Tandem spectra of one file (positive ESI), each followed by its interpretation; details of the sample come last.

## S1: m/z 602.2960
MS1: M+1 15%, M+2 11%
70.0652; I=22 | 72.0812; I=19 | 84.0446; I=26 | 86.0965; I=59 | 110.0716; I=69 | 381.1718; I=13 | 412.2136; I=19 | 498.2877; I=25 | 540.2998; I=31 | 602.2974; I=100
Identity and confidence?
Fragments with one fitting formula: 110.0716 C5H8N3+, 86.0965 C5H12N+, 84.0446 C4H6NO+, 72.0812 C4H10N+, 70.0652 C4H8N+. Often a marker: 110.0716 (histidine immonium), 86.0965 (leucine or isoleucine immonium), 84.0446 (glutamate or glutamine fragment); isomers are possible. Retention 8.2 min. Collision energy 32.

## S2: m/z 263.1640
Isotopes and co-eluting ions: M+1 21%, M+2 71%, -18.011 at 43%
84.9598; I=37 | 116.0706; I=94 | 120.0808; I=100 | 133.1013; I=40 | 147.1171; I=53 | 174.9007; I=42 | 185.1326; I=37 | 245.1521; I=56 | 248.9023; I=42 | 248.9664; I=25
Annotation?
Fragments with one fitting formula: 147.1171 C11H15+, 133.1013 C10H13+. Retention 8.2 min. Collision energy 32.

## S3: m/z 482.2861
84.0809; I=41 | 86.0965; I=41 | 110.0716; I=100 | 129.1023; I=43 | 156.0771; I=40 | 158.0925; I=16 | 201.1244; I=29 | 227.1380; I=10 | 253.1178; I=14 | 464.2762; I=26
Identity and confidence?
Fragments with one fitting formula: 158.0925 C6H12N3O2+, 156.0771 C6H10N3O2+, 129.1023 C6H13N2O+, 110.0716 C5H8N3+, 86.0965 C5H12N+, 84.0809 C5H10N+. Often a marker: 110.0716 (histidine immonium), 86.0965 (leucine or isoleucine immonium), 84.0809 (lysine or pipecolate immonium); isomers are possible. The spectrum may be mixed. Retention 8.1 min. Collision energy 32.

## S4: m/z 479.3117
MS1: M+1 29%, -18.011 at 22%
83.0855; I=2 [C6H11+] | 84.0809; I=2 [C5H10N+] | 93.0701; I=3 [C7H9+] | 111.0806; I=2 [C7H11O+] | 222.1487; I=2 [C13H20NO2+] | 306.2062; I=5 [C18H28NO3+] | 350.2325; I=2 [C20H32NO4+] | 351.2272; I=3 [C19H31N2O4+] | 434.2900; I=17 [C25H40NO5+ loss of CH3NO] | 479.3111; I=100 [C26H43N2O6+ precursor]
Annotation?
Best ion formula, uncertain: C26H43N2O6+. A better scan would help confirm this. (p = 0.87). Retention 8.0 min. Collision energy 32.

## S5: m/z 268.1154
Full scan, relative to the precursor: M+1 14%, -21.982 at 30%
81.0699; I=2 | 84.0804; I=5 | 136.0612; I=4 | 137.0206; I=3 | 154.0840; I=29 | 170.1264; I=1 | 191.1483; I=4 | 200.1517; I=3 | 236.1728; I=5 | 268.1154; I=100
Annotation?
Fragments with one fitting formula: 84.0804 C5H10N+, 81.0699 C6H9+. Often a marker: 84.0804 (lysine or pipecolate immonium); isomers are possible. Ranked ion formulas (unconfirmed): C11H19NNaO5+, score 0.26; C11H17F3NO3+, score 0.09. Retention 8.1 min. Collision energy 32.

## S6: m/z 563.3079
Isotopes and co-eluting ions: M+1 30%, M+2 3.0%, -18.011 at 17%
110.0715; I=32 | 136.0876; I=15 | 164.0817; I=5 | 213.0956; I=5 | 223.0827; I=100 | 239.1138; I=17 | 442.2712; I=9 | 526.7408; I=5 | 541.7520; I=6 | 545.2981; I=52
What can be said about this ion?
Mass differences fit H2O to 545.2981. Ranked ion formulas (unconfirmed): C28H43N4O8+, score 0.55. If right, neutral C28H42N4O8, [M+H]+. Assuming C28H43N4O8+: main product ions: 545.2981 C28H41N4O7+, 442.2712 C25H36N3O4+, 239.1138 C10H15N4O3+, 223.0827 C9H11N4O3+, 164.0817 C8H10N3O+, 136.0876 C7H10N3+, 110.0715 C5H8N3+. Retention 8.1 min. Collision energy 32.

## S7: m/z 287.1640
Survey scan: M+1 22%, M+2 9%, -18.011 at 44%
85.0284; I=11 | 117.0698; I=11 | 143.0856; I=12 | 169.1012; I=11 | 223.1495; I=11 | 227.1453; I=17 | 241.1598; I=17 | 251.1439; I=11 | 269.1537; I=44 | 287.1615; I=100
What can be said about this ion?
Mass differences fit H2O to 269.1537, 2 H2O to 251.1439, CH2O2 to 241.1598. Fragments with one fitting formula: 169.1012 C13H13+, 143.0856 C11H11+, 117.0698 C9H9+, 85.0284 C4H5O2+. Retention 8.1 min. Collision energy 32.

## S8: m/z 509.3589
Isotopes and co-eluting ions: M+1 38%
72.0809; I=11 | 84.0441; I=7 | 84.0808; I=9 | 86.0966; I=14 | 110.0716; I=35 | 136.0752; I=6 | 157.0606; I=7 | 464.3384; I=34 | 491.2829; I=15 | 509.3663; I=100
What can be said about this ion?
Mass differences fit CH3NO to 464.3384. Fragments with one fitting formula: 157.0606 C6H9N2O3+, 110.0716 C5H8N3+, 86.0966 C5H12N+, 84.0808 C5H10N+, 84.0441 C4H6NO+, 72.0809 C4H10N+. Often a marker: 110.0716 (histidine immonium), 86.0966 (leucine or isoleucine immonium), 84.0808 (lysine or pipecolate immonium); isomers are possible. Retention 8.1 min. Collision energy 32.

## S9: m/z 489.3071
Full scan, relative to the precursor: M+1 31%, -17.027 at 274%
72.0811; I=15 [C4H10N+] | 84.0810; I=11 [C5H10N+] | 86.0966; I=17 [C5H12N+] | 110.0714; I=30 [C5H8N3+] | 114.1027; I=94 [C5H12N3+] | 174.1290; I=14 | 259.1947; I=13 | 386.2698; I=45 [C24H36NO3+] | 445.3167; I=100 [C25H41N4O3+ loss of CO2] | 489.3102; I=21 [C26H41N4O5+ precursor]
Annotation?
Best ion formula, uncertain: C26H41N4O5+. (p = 0.61). Retention 8.1 min. Collision energy 32.

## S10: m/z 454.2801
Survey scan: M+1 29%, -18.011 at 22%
60.0812; I=72 | 69.0700; I=33 [C5H9+] | 81.0701; I=93 [C6H9+] | 110.0717; I=40 | 294.1731; I=33 | 331.1911; I=63 | 338.1985; I=35 | 392.2439; I=33 [C22H34NO5+ loss of C2H6O2] | 422.2594; I=40 | 436.2689; I=100 [C24H38NO6+ loss of H2O]
Which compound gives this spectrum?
Best ion formula, uncertain: C24H40NO7+. (p = 0.81). Retention 8.1 min. Collision energy 32.

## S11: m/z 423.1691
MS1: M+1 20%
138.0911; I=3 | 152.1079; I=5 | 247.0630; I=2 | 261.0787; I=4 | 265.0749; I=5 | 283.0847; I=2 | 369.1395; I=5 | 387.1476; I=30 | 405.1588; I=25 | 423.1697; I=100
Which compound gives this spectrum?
Reads as metal adduct ion. (p = 0.51). Retention 8.1 min. Collision energy 32.

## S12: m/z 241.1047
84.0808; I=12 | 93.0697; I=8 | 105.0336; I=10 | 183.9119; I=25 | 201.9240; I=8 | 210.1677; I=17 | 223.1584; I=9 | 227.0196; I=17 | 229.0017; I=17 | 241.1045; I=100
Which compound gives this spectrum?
Fragments with one fitting formula: 84.0808 C5H10N+. Often a marker: 84.0808 (lysine or pipecolate immonium); isomers are possible. The spectrum may be mixed. Retention 8.0 min. Collision energy 32.

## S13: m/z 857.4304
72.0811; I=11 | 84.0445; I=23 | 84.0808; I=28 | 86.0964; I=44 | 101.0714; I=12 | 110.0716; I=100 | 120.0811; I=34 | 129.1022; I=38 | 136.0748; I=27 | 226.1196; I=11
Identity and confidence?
Fragments with one fitting formula: 129.1022 C6H13N2O+, 120.0811 C8H10N+, 110.0716 C5H8N3+, 101.0714 C4H9N2O+, 86.0964 C5H12N+, 84.0808 C5H10N+, 84.0445 C4H6NO+, 72.0811 C4H10N+. Often a marker: 120.0811 (phenylalanine immonium), 110.0716 (histidine immonium), 86.0964 (leucine or isoleucine immonium); isomers are possible. The spectrum may be mixed. Retention 8.0 min. Collision energy 32.

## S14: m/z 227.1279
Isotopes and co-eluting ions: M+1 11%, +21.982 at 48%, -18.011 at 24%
85.0285; I=100 [C4H5O2+] | 227.1269; I=12 [C12H19O4+ precursor]
Identity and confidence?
C12H19O4+; most likely C12H18O4 as [M+H]+. No structure assigned. (p = 0.74). Retention 8.2 min. Collision energy 32.

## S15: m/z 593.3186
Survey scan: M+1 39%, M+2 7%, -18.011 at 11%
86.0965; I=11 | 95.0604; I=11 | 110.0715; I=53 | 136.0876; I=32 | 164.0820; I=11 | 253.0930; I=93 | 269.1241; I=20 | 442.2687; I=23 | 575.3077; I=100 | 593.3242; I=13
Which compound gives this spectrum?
Mass differences fit H2O to 575.3077. Ranked ion formulas (unconfirmed): C29H45N4O9+, score 0.55. If right, neutral C29H44N4O9, [M+H]+. Assuming C29H45N4O9+: assigned ions: 575.3077 C29H43N4O8+, 164.0820 C8H10N3O+, 136.0876 C7H10N3+, 110.0715 C5H8N3+, 95.0604 C5H7N2+, 86.0965 C5H12N+. Retention 8.0 min. Collision energy 32.

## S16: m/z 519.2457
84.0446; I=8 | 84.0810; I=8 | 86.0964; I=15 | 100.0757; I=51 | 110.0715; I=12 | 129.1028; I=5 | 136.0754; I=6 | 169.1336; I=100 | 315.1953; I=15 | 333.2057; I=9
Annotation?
Fragments with one fitting formula: 169.1336 C9H17N2O+, 136.0754 C8H10NO+, 110.0715 C5H8N3+, 100.0757 C5H10NO+, 86.0964 C5H12N+, 84.0810 C5H10N+, 84.0446 C4H6NO+. The spectrum may be mixed. Retention 8.2 min. Collision energy 32.

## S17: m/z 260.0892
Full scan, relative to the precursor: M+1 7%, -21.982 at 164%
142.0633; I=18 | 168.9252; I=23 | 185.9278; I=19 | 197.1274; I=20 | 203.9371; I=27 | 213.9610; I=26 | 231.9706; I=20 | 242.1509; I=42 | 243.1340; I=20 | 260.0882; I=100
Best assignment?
Best ion formula, uncertain: C12H15NNaO4+. Some main peaks are unassigned, so the spectrum may be mixed. Retention 8.0 min. Collision energy 32.

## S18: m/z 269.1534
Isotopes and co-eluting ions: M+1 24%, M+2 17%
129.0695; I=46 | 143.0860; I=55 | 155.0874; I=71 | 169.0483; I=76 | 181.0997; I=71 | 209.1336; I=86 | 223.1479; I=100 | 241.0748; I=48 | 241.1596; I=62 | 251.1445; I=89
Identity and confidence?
Mass differences fit CO to 241.1596, CH2O2 to 223.1479, C2H4O2 to 209.1336. Fragments with one fitting formula: 143.0860 C11H11+, 129.0695 C10H9+. Retention 8.1 min. Collision energy 32.

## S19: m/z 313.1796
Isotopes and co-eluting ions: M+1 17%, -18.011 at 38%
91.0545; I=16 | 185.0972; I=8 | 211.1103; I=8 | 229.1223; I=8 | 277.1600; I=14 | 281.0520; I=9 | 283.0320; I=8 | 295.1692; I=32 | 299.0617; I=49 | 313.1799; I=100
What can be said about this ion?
Mass differences fit H2O to 295.1692. Fragments with one fitting formula: 91.0545 C7H7+. Often a marker: 91.0545 (benzyl or tropylium); isomers are possible. Retention 8.1 min. Collision energy 32.

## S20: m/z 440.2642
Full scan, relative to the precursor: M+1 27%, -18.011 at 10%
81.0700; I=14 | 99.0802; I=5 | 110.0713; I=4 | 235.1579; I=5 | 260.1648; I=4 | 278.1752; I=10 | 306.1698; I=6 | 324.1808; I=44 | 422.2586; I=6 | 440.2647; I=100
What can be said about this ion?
Fragments with one fitting formula: 110.0713 C5H8N3+, 99.0802 C6H11O+, 81.0700 C6H9+. Retention 8.2 min. Collision energy 32.

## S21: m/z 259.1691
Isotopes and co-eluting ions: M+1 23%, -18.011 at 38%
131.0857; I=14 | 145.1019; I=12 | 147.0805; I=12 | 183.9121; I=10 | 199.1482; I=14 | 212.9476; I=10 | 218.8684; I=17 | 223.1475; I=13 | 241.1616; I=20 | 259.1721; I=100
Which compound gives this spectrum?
Mass differences fit 2 H2O to 223.1475, C2H4O2 to 199.1482. Fragments with one fitting formula: 145.1019 C11H13+, 131.0857 C10H11+. Retention 8.1 min. Collision energy 32.

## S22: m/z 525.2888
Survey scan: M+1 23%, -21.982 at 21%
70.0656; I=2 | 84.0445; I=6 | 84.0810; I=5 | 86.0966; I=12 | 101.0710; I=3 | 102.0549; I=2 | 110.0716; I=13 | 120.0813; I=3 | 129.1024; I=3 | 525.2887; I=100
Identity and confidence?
Fragments with one fitting formula: 129.1024 C6H13N2O+, 120.0813 C8H10N+, 110.0716 C5H8N3+, 102.0549 C4H8NO2+, 101.0710 C4H9N2O+, 86.0966 C5H12N+, 84.0810 C5H10N+, 84.0445 C4H6NO+, 70.0656 C4H8N+. Often a marker: 120.0813 (phenylalanine immonium), 110.0716 (histidine immonium), 86.0966 (leucine or isoleucine immonium); isomers are possible. Retention 8.2 min. Collision energy 32.

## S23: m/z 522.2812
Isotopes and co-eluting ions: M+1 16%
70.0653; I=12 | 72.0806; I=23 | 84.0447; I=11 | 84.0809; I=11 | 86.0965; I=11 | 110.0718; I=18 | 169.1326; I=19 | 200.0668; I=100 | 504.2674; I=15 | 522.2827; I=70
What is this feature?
Ranked ion formulas (unconfirmed): C26H40N3O8+, score 0.68. If right, neutral C26H39N3O8, [M+H]+. Assuming C26H40N3O8+: main product ions: 200.0668 C7H10N3O4+, 110.0718 C5H8N3+, 86.0965 C5H12N+, 84.0809 C5H10N+, 84.0447 C4H6NO+, 72.0806 C4H10N+, 70.0653 C4H8N+. Retention 8.1 min. Collision energy 32.

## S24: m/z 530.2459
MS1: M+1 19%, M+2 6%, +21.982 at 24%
72.0809; I=100 [C4H10N+] | 113.0710; I=11 [C5H9N2O+] | 148.0605; I=12 [C5H10NO4+] | 212.1395; I=42 [C10H18N3O2+] | 240.1343; I=45 [C11H18N3O3+] | 247.1290; I=26 [C10H19N2O5+] | 256.1292; I=45 [C11H18N3O4+] | 284.1239; I=48 [C12H18N3O5+] | 355.1975; I=12 | 383.1928; I=16
What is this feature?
C22H36N5O10+; most likely C22H35N5O10 as [M+H]+. No structure assigned. This spectrum alone may not be enough to confirm it. (p = 0.70). Retention 8.0 min. Collision energy 32.

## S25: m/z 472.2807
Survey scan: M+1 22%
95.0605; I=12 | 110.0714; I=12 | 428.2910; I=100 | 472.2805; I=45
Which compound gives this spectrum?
Mass differences fit CO2 to 428.2910. Fragments with one fitting formula: 110.0714 C5H8N3+, 95.0605 C5H7N2+. Retention 8.1 min. Collision energy 32.

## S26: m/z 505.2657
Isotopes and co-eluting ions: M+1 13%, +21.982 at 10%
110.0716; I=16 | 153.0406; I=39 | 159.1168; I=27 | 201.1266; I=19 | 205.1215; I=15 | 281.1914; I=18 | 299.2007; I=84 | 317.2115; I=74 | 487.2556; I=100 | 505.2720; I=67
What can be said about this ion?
Mass differences fit H2O to 487.2556. Ranked ion formulas (unconfirmed): C25H37N4O7+, score 0.67. If right, neutral C25H36N4O7, [M+H]+. Assuming C25H37N4O7+: assigned ions: 487.2556 C25H35N4O6+, 317.2115 C20H29O3+, 299.2007 C20H27O2+, 159.1168 C12H15+, 153.0406 C5H5N4O2+, 110.0716 C5H8N3+. Retention 8.1 min. Collision energy 32.

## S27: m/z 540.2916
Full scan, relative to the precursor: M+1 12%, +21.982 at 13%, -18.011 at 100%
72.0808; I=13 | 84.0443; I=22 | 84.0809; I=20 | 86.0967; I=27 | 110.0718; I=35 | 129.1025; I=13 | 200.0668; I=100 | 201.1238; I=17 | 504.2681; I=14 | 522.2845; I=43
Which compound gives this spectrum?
Fragments with one fitting formula: 129.1025 C6H13N2O+, 86.0967 C5H12N+, 84.0809 C5H10N+, 84.0443 C4H6NO+, 72.0808 C4H10N+. Often a marker: 86.0967 (leucine or isoleucine immonium), 84.0809 (lysine or pipecolate immonium), 84.0443 (glutamate or glutamine fragment); isomers are possible. Retention 8.1 min. Collision energy 32.

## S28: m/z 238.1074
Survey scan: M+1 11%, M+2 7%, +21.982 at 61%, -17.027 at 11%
120.0809; I=100 [C8H10N+] | 166.0866; I=11 [C9H12NO2+ loss of C3H4O2] | 192.1021; I=51 [C11H14NO2+ loss of CH2O2] | 224.0652; I=15
What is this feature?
[M+H]+ of C12H15NO4; best candidate, uncertain: N-lactoyl-phenylalanine, CC(O)C(=O)NC(Cc1ccccc1)C(=O)O. (p = 0.59). Retention 8.0 min. Collision energy 32.
Possible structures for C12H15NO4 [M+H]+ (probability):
  0.59 N-lactoyl-phenylalanine, CC(O)C(=O)NC(Cc1ccccc1)C(=O)O
  0.07 3-hydroxypropionyl phenylalanine, O=C(CCO)NC(Cc1ccccc1)C(=O)O
  0.34 something else

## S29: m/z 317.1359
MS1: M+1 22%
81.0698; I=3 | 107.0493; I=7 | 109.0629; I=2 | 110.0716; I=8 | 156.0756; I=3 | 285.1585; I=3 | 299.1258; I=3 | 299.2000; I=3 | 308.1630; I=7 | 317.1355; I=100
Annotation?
Mass differences fit H2O to 299.1258. Fragments with one fitting formula: 110.0716 C5H8N3+, 107.0493 C7H7O+, 81.0698 C6H9+. Often a marker: 110.0716 (histidine immonium); isomers are possible. Retention 8.0 min. Collision energy 32.

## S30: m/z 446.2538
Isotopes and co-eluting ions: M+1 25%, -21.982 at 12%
114.0666; I=2 | 234.1131; I=1 [C13H16NO3+] | 246.1120; I=3 [C14H16NO3+] | 260.1290; I=1 [C15H18NO3+] | 272.1245; I=1 | 274.1384; I=2 | 314.1725; I=1 [C16H26O6+•] | 400.2487; I=1 [C24H34NO4+ loss of CH2O2] | 428.2446; I=2 [C25H34NO5+ loss of H2O] | 446.2542; I=100 [C25H36NO6+ precursor]
Annotation?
Best ion formula, uncertain: C25H36NO6+. (p = 0.70). Retention 8.0 min. Collision energy 32.

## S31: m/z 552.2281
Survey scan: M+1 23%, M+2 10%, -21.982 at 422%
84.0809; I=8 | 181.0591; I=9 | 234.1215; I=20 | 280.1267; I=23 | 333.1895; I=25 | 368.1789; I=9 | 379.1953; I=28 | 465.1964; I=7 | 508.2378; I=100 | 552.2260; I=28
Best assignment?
Mass differences fit CO2 to 508.2378. Fragments with one fitting formula: 84.0809 C5H10N+. Retention 8.0 min. Collision energy 32.

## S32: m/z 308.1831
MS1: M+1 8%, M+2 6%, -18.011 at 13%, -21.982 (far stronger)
107.0105; I=5 [C4H4NaO2+] | 208.8834; I=7 | 218.8691; I=6 | 249.1096; I=100 [C12H18NaO4+ loss of C3H9N] | 249.1692; I=4 | 262.8917; I=7 | 308.1811; I=24 [C15H27NNaO4+ precursor]
Identity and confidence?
Best ion formula, uncertain: C15H27NNaO4+. (p = 0.55). Retention 8.2 min. Collision energy 32.

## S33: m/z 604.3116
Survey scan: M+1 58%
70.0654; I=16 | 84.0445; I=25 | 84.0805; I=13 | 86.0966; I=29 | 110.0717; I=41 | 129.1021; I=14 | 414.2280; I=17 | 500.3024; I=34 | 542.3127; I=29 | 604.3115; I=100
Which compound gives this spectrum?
Fragments with one fitting formula: 129.1021 C6H13N2O+, 110.0717 C5H8N3+, 86.0966 C5H12N+, 84.0805 C5H10N+, 84.0445 C4H6NO+, 70.0654 C4H8N+. Often a marker: 110.0717 (histidine immonium), 86.0966 (leucine or isoleucine immonium), 84.0805 (lysine or pipecolate immonium); isomers are possible. Retention 8.1 min. Collision energy 32.

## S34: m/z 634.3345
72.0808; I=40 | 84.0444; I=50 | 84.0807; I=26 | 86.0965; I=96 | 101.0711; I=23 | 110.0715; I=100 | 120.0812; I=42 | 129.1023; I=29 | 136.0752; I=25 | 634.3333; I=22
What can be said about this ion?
Fragments with one fitting formula: 129.1023 C6H13N2O+, 120.0812 C8H10N+, 110.0715 C5H8N3+, 101.0711 C4H9N2O+, 86.0965 C5H12N+, 84.0807 C5H10N+, 84.0444 C4H6NO+, 72.0808 C4H10N+. Often a marker: 120.0812 (phenylalanine immonium), 110.0715 (histidine immonium), 86.0965 (leucine or isoleucine immonium); isomers are possible. The spectrum may be mixed. Retention 8.1 min. Collision energy 32.

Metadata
Sample origin: Homo sapiens
Instrument: Thermo Q Exactive HF-X Orbitrap
Run details: birth outcome: Not-live birth; material: seminal plasma; clinical group: low semen quality; chromatography: Reversed phase; Acquity UPLC HSS T3 C18 (100 x 2.1mm, 1.8um); seminal quality: LSQ
Title: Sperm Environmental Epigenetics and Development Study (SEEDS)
